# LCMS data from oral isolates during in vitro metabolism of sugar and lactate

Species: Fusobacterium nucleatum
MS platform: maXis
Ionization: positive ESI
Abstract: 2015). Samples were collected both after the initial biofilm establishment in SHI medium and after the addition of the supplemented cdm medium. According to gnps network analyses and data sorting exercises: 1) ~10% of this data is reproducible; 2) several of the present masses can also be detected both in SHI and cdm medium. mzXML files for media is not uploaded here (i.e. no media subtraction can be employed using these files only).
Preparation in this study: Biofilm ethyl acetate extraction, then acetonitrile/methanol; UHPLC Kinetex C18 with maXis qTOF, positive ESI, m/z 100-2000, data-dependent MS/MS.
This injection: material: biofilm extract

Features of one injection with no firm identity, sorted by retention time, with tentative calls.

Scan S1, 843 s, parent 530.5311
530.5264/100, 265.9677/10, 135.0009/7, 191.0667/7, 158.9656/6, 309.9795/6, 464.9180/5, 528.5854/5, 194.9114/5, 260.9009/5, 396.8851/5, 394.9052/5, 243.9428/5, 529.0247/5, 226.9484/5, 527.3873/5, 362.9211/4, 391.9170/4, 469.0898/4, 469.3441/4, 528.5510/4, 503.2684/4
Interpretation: Best ion formula, uncertain: C34H69NNaO+. Another ion of the same compound would help confirm this.

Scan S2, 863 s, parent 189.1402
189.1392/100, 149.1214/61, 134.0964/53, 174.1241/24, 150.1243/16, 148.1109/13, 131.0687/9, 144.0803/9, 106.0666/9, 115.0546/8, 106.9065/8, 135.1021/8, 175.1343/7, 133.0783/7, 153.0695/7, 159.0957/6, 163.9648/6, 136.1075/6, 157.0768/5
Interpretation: C12H17N2+; most likely C12H16N2 as [M+H]+. No structure assigned.
Assigned peaks: 106.0666 = C7H8N+ (loss of C5H9N); 115.0546 = C9H7+ (loss of C3H10N2); 134.0964 = C9H12N+ (loss of C3H5N); 144.0803 = C10H10N+ (loss of C2H7N); 148.1109 = C10H14N+ (loss of C2H3N); 189.1392 = precursor

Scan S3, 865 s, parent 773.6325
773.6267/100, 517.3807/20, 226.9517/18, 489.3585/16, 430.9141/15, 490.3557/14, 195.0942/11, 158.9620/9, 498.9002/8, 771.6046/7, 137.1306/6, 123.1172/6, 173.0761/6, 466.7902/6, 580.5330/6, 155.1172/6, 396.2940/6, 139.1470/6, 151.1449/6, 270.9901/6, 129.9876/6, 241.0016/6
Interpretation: By mass alone: 139.1470 C10H19+, 123.1172 C9H15+. No confident formula. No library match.

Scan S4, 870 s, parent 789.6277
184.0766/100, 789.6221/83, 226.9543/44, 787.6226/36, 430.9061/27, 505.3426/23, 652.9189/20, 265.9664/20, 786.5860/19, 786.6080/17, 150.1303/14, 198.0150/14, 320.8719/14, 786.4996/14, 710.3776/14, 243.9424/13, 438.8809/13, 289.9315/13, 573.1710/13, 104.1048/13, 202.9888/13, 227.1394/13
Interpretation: Best ion formula, uncertain: C44H87NO8P+. The selected precursor is its M+1 isotope peak.
